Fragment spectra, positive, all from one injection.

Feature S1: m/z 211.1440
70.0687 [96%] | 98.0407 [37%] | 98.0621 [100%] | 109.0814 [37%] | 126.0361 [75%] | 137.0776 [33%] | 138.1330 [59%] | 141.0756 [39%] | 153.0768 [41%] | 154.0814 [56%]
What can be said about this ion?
Tentative composition C11H19N2O2+. Some main peaks are unassigned, so the spectrum may be mixed. RT = 1.3 min

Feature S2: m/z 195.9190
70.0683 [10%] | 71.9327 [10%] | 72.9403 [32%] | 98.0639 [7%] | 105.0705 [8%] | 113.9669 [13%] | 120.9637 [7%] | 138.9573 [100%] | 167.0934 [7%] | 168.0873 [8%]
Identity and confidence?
Likely inorganic or metal-containing ion. Estimated probability 0.65. RT = 0.6 min

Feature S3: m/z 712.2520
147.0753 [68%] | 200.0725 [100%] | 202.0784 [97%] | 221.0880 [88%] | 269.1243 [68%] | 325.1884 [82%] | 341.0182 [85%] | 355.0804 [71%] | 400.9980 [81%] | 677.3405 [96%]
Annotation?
Tentative composition C32H42NO17+. This scan alone may not settle the call. RT = 16.2 min

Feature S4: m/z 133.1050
65.0452 [12%] | 77.0410 [64%] C3H9S+ (loss of C4H8) | 78.0517 [43%] | 90.9438 [14%] | 91.0584 [100%] C4H11S+ (loss of C3H6) | 102.0476 [11%] | 103.0568 [71%] C5H11S+ (loss of C2H6) | 104.0675 [43%] | 105.0761 [13%] | 131.0848 [9%]
What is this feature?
The ion is C7H17S+. This scan alone may not settle the call. Estimated probability 0.91. RT = 8.2 min.
Possible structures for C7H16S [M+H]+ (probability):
1-ethyl-1-methylthiolane, CCS1(C)CCCC1, p=0.19
1,1-dimethylthiane, CS1(C)CCCCC1, p=0.03
not listed, p=0.78

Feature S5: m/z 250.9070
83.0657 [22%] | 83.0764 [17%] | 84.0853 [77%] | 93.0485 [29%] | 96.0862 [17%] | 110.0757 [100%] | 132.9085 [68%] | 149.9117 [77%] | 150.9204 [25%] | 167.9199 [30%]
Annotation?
Likely inorganic or metal-containing ion. This scan alone may not settle the call. Estimated probability 0.78. RT = 0.6 min

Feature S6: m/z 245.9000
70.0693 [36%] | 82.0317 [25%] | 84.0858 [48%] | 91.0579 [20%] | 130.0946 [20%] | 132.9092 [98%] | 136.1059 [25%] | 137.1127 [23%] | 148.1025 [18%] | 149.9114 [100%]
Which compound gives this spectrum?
Likely inorganic or metal-containing ion. This scan alone may not settle the call. Estimated probability 0.78. RT = 0.6 min

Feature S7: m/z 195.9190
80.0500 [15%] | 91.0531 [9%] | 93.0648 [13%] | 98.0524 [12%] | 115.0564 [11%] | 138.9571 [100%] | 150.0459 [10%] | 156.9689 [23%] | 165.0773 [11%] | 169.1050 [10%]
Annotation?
Likely inorganic or metal-containing ion. This scan alone may not settle the call. Estimated probability 0.78. RT = 2.9 min

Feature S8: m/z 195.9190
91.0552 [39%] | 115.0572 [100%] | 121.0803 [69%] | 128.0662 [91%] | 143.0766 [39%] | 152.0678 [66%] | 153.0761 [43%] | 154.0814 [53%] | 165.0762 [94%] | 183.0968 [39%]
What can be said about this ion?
Likely inorganic or metal-containing ion. This scan alone may not settle the call. Estimated probability 0.77. RT = 2.3 min

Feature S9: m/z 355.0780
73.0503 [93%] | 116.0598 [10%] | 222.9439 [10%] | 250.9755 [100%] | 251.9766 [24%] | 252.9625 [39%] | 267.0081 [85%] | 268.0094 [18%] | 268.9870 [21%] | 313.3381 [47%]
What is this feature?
Likely inorganic or metal-containing ion. This scan alone may not settle the call. Estimated probability 0.73. RT = 13.3 min

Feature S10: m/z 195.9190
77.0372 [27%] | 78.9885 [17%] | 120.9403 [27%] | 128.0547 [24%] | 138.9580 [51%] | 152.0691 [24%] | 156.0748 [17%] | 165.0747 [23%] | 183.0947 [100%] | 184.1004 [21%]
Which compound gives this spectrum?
Likely inorganic or metal-containing ion. This scan alone may not settle the call. Estimated probability 0.77. RT = 4.1 min

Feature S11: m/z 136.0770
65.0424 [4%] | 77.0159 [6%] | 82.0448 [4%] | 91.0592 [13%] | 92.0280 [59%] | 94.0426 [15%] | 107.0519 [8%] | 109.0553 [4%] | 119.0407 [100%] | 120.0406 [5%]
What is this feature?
The ion is C8H10NO+. Some main peaks are unassigned, so the spectrum may be mixed. RT = 0.8 min

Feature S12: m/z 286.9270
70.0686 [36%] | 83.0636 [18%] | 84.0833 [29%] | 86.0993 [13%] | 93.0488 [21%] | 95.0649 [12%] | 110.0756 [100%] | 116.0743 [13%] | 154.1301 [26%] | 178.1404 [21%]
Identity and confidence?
Likely inorganic or metal-containing ion. This scan alone may not settle the call. Estimated probability 0.78. RT = 0.6 min

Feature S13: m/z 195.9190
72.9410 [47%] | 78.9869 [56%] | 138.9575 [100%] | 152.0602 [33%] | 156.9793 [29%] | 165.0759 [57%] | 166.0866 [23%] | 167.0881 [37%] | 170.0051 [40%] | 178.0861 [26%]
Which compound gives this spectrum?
Likely inorganic or metal-containing ion. This scan alone may not settle the call. Estimated probability 0.77. RT = 4.6 min
